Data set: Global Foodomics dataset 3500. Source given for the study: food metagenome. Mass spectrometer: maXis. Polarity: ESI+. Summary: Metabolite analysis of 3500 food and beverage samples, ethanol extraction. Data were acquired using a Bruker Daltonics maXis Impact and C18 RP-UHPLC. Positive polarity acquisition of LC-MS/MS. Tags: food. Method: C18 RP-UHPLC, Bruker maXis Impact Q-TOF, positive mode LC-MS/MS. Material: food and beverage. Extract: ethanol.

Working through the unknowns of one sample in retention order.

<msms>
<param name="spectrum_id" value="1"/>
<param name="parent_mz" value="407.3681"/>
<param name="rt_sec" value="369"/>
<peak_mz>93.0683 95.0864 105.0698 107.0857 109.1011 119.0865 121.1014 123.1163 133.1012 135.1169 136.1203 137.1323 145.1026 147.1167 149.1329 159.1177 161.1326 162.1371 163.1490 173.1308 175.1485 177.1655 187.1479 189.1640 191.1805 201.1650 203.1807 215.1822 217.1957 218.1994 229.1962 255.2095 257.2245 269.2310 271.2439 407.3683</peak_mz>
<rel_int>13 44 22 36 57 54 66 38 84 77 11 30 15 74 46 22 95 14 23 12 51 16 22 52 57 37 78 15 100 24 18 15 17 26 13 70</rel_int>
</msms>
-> C30H47+; most likely C30H50O2 as [M+H-2H2O]+. No structure assigned. Estimated probability 0.77.
Peaks:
- 407.3683: C30H47+ precursor
- 229.1962: C17H25+
- 217.1957: C16H25+
- 191.1805: C14H23+
- 189.1640: C14H21+
- 187.1479: C14H19+
- 175.1485: C13H19+
- 163.1490: C12H19+
- 161.1326: C12H17+
- 159.1177: C12H15+
- 149.1329: C11H17+
- 147.1167: C11H15+
- 137.1323: C10H17+
- 135.1169: C10H15+
- 133.1012: C10H13+
- 123.1163: C9H15+
- 121.1014: C9H13+
- 119.0865: C9H11+
- 109.1011: C8H13+
- 107.0857: C8H11+
- 105.0698: C8H9+
- 95.0864: C7H11+

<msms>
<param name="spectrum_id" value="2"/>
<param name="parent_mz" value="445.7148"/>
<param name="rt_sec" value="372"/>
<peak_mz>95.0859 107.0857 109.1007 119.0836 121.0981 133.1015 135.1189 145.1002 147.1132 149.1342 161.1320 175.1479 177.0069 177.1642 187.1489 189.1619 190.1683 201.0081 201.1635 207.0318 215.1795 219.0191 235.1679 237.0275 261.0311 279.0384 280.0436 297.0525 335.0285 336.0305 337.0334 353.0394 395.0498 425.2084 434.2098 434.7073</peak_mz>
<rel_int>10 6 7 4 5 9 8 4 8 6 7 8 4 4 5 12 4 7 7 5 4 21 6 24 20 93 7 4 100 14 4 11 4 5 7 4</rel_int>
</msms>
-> Small ions: 161.1320 C12H17+, 147.1132 C6H15N2O2+, 133.1015 C10H13+, 109.1007 C8H13+, 107.0857 C8H11+, 95.0859 C7H11+. No confident formula. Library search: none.

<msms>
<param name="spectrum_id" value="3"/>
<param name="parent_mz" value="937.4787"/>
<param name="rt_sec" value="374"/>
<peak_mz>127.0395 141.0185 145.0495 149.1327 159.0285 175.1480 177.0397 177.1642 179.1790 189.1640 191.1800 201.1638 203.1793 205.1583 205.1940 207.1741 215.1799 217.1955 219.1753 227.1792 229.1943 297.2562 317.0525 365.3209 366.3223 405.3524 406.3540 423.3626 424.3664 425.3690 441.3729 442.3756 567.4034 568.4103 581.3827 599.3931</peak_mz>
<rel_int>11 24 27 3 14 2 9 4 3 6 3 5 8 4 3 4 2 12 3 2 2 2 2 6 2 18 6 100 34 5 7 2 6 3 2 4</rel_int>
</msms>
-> C48H73O18+; most likely C48H72O18 as [M+H]+. No structure assigned. Estimated probability 0.73.
Peaks:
- 567.4034: C36H55O5+
- 441.3729: C30H49O2+
- 423.3626: C30H47O+
- 405.3524: C30H45+
- 365.3209: C27H41+
- 217.1955: C16H25+
- 205.1583: C14H21O+
- 203.1793: C15H23+
- 201.1638: C15H21+
- 189.1640: C14H21+
- 177.1642: C13H21+
- 177.0397: C6H9O6+
- 159.0285: C6H7O5+
- 145.0495: C6H9O4+
- 141.0185: C6H5O4+
- 127.0395: C6H7O3+
Candidates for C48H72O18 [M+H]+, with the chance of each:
- CC1=C(O)C(=O)CC(OC2CC(C)(C)CC3C4=CCC5C6(C)CCC(OC7OC(C(=O)O)C(O)C(O)C7OC7OC(C(=O)O)C(O)C(O)C7O)C(C)(CO)C6CCC5(C)C4(C)CCC23C)O1: 0.11
- none of these: 0.89

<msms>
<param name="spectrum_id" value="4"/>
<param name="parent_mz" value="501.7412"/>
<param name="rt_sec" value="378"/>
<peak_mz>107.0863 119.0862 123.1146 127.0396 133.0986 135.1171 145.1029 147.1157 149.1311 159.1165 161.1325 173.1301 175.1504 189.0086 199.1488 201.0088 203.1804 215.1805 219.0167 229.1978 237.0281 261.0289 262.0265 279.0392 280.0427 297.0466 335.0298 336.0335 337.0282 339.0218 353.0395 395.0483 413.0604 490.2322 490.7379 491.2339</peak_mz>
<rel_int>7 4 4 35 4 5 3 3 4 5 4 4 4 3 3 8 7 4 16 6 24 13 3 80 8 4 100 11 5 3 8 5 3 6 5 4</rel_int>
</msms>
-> Small ions: 159.1165 C12H15+, 135.1171 C10H15+, 127.0396 C6H7O3+, 107.0863 C8H11+. No confident formula. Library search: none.

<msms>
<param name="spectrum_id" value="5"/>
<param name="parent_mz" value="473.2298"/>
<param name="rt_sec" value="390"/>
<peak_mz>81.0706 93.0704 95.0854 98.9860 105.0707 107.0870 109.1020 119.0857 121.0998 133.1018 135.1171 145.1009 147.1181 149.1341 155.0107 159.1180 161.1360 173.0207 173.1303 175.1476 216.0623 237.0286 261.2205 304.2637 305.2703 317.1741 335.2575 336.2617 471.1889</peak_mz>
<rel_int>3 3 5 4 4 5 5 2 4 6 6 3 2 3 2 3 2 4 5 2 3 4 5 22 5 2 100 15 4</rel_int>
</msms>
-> Small ions: 135.1171 C10H15+, 133.1018 C10H13+, 109.1020 C8H13+. No confident formula. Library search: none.

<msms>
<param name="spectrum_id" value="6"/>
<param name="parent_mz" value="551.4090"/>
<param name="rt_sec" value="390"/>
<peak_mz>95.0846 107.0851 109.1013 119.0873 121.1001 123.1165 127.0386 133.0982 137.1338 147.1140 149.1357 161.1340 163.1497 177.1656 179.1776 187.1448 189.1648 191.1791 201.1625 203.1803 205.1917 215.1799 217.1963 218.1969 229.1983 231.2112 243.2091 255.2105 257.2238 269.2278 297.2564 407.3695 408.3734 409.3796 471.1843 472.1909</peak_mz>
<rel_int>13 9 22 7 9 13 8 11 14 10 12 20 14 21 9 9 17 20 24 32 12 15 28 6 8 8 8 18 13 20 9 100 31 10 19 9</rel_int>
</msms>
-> Ion formula probably C36H55O4+.

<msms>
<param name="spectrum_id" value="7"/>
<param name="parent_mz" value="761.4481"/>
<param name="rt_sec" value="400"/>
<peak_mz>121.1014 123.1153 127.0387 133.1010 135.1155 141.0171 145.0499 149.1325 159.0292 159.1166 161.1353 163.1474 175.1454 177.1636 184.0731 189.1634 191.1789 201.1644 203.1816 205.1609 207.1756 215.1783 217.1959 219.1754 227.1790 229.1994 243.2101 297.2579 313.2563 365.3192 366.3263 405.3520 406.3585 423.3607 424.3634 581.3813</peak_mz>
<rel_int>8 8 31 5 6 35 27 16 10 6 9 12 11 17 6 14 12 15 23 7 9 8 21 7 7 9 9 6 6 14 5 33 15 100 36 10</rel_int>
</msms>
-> Ion formula probably C42H65O12+. Estimated probability 0.52.
Peaks:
- 423.3607: C30H47O+
- 406.3585: C30H46+•
- 405.3520: C30H45+
- 365.3192: C27H41+
- 297.2579: C22H33+
- 243.2101: C18H27+
- 227.1790: C17H23+
- 219.1754: C15H23O+
- 217.1959: C16H25+
- 201.1644: C15H21+
- 191.1789: C14H23+
- 189.1634: C14H21+
- 177.1636: C13H21+
- 163.1474: C12H19+
- 159.1166: C12H15+
- 159.0292: C6H7O5+
- 149.1325: C11H17+
- 145.0499: C6H9O4+
- 133.1010: C10H13+
- 127.0387: C6H7O3+
- 121.1014: C9H13+

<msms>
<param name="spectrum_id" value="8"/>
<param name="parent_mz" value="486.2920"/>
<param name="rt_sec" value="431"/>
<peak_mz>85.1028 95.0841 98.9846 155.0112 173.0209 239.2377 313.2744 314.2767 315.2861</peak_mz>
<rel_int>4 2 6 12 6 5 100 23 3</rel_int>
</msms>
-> Tentatively the lipid LPG 16:0 (C22H45O9P, [M+H]+). What was isolated is the M+1 isotope of that ion. Estimated probability 0.50.

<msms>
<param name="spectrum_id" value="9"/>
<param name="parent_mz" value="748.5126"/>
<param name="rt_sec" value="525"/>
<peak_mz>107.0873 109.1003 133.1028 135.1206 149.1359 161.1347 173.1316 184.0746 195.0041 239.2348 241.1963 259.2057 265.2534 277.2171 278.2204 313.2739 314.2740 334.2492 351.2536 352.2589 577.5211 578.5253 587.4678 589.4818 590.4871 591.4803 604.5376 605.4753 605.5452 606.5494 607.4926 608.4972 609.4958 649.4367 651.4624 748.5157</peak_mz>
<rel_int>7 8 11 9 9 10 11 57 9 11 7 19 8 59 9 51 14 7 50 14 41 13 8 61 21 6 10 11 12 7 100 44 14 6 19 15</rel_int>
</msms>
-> Ion formula probably C39H75NO10P+. Class: Glycerophospholipids. Estimated probability 0.86.
Peaks:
- 748.5157: C39H75NO10P+ precursor
- 607.4926: C37H67O6+
- 589.4818: C37H65O5+
- 587.4678: C37H63O5+
- 577.5211: C37H69O4+
- 351.2536: C21H35O4+
- 313.2739: C19H37O3+
- 277.2171: C18H29O2+
- 265.2534: C18H33O+
- 259.2057: C18H27O+
- 241.1963: C18H25+
- 109.1003: C8H13+

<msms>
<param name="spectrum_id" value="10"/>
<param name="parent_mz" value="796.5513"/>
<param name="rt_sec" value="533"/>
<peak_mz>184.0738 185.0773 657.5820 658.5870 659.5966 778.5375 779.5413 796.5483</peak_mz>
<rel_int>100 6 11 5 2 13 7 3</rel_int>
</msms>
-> Probably PC 36:5;O, C44H78NO9P, as [M+H]+. Estimated probability 0.87.
Peaks:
- 796.5483: C44H79NO9P+ precursor
- 778.5375: C44H77NO8P+ (loss of H2O)
- 657.5820: C43H77O4+
- 184.0738: C5H15NO4P+

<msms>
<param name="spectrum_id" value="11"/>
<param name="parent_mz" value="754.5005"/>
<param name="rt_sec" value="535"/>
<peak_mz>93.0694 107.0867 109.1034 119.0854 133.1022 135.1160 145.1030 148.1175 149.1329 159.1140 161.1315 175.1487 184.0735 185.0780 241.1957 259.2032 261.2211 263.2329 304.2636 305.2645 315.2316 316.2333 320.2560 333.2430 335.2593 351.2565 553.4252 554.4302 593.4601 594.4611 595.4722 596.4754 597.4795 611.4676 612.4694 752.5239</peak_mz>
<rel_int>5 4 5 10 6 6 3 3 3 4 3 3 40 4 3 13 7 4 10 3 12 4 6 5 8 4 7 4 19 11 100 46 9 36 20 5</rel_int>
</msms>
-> Small ions: 119.0854 C9H11+, 93.0694 C7H9+. No confident formula. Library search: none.

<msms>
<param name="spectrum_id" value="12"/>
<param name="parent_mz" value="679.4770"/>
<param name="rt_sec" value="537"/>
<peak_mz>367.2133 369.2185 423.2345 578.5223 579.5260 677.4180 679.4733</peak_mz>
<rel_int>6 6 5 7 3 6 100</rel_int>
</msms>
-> Ion formula probably C37H68NaO9+. This scan alone may not settle the call. Estimated probability 0.69.
Peaks:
- 679.4733: C37H68NaO9+ precursor
- 423.2345: C21H36NaO7+
- 367.2133: C20H31O6+

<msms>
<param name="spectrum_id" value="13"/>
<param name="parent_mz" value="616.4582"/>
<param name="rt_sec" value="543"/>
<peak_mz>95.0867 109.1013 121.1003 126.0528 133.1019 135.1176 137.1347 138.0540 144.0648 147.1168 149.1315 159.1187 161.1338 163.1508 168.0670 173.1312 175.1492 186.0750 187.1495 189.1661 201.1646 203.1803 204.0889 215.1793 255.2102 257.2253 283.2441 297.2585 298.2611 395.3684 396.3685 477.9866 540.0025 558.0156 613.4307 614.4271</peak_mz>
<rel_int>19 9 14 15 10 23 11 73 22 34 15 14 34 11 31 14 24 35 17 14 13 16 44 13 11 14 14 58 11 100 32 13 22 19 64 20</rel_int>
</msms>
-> Ion formula probably C37H62NO6+. This scan alone may not settle the call.

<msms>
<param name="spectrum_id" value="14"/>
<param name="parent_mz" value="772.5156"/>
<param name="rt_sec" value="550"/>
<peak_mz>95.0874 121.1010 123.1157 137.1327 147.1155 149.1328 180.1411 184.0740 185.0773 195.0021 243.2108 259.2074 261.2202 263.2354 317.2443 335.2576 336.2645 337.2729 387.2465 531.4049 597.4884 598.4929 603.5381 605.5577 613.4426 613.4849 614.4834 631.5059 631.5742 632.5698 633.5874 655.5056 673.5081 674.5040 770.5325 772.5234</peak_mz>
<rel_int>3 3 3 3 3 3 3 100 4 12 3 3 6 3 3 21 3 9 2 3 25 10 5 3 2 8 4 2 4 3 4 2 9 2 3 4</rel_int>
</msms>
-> Probably PS 35:3, C41H74NO10P, as [M+H]+. This scan alone may not settle the call. Estimated probability 0.76.
Peaks:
- 613.4849: C39H65O5+
- 337.2729: C21H37O3+
- 335.2576: C21H35O3+
- 184.0740: C5H15NO4P+

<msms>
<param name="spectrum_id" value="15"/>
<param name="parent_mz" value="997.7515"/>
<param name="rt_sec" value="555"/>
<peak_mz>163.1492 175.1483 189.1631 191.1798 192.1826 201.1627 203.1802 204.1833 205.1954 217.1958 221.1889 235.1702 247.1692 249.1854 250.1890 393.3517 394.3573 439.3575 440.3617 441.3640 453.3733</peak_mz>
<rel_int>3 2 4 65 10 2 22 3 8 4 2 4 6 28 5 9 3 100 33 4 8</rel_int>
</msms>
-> C64H101O8+; most likely C32H50O4 as [2M+H]+. No structure assigned. Another ion of the same compound would help confirm this. Estimated probability 0.79.
Peaks:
- 453.3733: C31H49O2+
- 439.3575: C30H47O2+
- 393.3517: C29H45+
- 249.1854: C16H25O2+
- 247.1692: C16H23O2+
- 205.1954: C15H25+
- 203.1802: C15H23+
- 191.1798: C14H23+
- 189.1631: C14H21+

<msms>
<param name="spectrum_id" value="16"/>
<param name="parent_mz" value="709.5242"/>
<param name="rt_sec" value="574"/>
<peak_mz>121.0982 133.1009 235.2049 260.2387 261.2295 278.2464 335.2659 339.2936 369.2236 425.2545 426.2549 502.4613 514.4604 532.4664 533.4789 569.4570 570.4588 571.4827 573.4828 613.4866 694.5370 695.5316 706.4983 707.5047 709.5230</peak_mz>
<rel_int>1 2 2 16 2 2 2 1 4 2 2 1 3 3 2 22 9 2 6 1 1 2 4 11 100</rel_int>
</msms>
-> Small ions: 133.1009 C10H13+. No confident formula. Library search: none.
